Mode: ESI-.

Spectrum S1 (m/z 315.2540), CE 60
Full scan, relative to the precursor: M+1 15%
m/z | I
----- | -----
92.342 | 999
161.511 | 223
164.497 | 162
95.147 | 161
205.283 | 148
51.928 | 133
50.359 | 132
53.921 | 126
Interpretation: The ion is C18H35O4-. This scan alone may not settle the call. Much of the strong signal is not assigned to this ion. Elutes at 6.6 min.

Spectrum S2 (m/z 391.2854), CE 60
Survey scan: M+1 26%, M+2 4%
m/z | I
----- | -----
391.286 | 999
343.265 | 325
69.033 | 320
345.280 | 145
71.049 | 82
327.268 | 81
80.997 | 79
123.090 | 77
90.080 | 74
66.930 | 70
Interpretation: The ion is C24H39O4-. This scan alone may not settle the call. Elutes at 6.7 min.

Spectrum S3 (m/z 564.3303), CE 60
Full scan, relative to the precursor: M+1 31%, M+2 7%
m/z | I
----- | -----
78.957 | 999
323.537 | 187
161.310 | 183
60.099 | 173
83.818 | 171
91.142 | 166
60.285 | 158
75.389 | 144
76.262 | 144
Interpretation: Tentative composition C27H51NO9P-. This scan alone may not settle the call. Much of the strong signal is not assigned to this ion. Elutes at 6.6 min.

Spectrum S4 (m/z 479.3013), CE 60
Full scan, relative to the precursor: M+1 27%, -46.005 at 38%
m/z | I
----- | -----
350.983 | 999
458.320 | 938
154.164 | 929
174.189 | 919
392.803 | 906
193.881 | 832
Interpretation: Tentative composition C27H43O7-. This scan alone may not settle the call. Much of the strong signal is not assigned to this ion. Elutes at 6.7 min.

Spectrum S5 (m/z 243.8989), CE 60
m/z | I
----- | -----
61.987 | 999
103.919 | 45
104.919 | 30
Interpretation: Reads as inorganic or metal-containing ion. This scan alone may not settle the call. Estimated probability 0.78. Elutes at 6.6 min.

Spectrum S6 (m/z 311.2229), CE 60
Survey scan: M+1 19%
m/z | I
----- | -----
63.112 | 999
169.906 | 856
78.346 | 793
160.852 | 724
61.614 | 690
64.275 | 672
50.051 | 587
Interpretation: The ion is C18H31O4-. Much of the strong signal is not assigned to this ion. Elutes at 6.4 min.

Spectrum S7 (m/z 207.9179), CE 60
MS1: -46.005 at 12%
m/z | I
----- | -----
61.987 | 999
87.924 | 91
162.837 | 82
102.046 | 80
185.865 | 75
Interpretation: Reads as inorganic or metal-containing ion. Estimated probability 0.65. Elutes at 6.5 min.

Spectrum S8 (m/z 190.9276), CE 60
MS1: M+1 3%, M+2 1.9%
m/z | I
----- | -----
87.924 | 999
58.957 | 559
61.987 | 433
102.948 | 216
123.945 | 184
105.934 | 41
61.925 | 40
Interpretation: Reads as inorganic or metal-containing ion. Estimated probability 0.80. Elutes at 6.7 min.

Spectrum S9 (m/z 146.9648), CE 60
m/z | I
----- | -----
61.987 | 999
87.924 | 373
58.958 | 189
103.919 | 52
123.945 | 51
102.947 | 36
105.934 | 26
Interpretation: Reads as inorganic or metal-containing ion. Estimated probability 0.80. The spectrum may be mixed. Elutes at 6.6 min.

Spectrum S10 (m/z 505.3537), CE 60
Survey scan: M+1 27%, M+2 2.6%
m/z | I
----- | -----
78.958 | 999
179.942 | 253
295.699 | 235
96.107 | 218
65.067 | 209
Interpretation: Tentative composition C30H49O6-. Much of the strong signal is not assigned to this ion. Elutes at 6.5 min.

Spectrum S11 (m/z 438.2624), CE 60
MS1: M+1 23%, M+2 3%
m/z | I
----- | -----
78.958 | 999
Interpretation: Tentative composition C20H41NO7P-. Elutes at 6.5 min.

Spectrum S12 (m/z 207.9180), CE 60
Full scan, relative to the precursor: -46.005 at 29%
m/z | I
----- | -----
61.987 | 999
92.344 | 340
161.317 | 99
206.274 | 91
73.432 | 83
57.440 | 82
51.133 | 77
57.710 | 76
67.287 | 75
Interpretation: Reads as inorganic or metal-containing ion. This scan alone may not settle the call. Estimated probability 0.78. Elutes at 6.7 min.

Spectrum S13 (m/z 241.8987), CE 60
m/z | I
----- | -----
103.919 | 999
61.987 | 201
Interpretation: Reads as inorganic or metal-containing ion. This scan alone may not settle the call. Estimated probability 0.73. Elutes at 6.6 min.

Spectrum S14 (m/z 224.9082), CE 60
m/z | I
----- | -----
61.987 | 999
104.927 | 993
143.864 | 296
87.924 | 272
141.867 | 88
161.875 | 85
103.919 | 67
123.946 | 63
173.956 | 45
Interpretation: Reads as inorganic or metal-containing ion. Estimated probability 0.80. Elutes at 6.4 min.

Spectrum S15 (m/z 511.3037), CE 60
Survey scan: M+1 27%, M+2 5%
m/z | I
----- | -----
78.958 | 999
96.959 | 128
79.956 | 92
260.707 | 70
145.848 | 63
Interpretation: Tentative composition C24H48O9P-. This scan alone may not settle the call. Elutes at 6.7 min.

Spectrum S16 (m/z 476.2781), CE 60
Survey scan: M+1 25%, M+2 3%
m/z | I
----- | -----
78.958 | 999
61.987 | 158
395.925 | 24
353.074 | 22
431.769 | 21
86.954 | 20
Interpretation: Tentative composition C23H43NO7P-. Elutes at 6.7 min.

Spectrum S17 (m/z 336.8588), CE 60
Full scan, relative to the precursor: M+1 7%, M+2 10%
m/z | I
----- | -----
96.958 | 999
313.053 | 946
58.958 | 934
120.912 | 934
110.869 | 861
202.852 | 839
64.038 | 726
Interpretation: Reads as inorganic or metal-containing ion. Estimated probability 0.65. Elutes at 6.5 min.

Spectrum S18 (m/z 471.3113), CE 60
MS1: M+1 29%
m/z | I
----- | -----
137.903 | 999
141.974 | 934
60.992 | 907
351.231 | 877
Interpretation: Tentative composition C29H43O5-. This scan alone may not settle the call. Much of the strong signal is not assigned to this ion. Elutes at 6.4 min.

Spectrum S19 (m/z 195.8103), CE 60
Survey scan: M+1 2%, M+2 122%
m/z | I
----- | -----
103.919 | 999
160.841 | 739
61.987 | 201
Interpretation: Reads as inorganic or metal-containing ion. This scan alone may not settle the call. Estimated probability 0.78. Elutes at 6.5 min.

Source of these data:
MS platform: Thermo Q Exactive Orbitrap
This injection: run type: pooled QC; chromatography: Reversed phase; ACQUITY UPLC HSS T3 (100 x 2.1mm, 1.8um); material: Feces; duration: 2 weeks
Project: Bashaga Mongolian medicine anti-liver based on ' intestinal flora-tryptophan metabolism-liver axis ' Study on the mechanism of fiber action
